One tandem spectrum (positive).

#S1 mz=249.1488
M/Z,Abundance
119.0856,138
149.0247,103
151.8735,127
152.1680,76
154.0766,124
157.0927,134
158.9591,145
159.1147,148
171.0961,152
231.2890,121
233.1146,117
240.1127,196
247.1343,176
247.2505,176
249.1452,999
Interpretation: Best ion formula, uncertain: C13H22NaO3+. Another ion of the same compound would help confirm this. RT = 3.6 min

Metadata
Species: Homo sapiens
Acquired on: maXis
Study design: Skin swabs from many body sites of two healthy volunteers were analysed by LC-MS/MS to map the molecular composition of the skin surface in 3D. Beauty products used by the subjects and blanks are also included.
Material: skin swab
Title: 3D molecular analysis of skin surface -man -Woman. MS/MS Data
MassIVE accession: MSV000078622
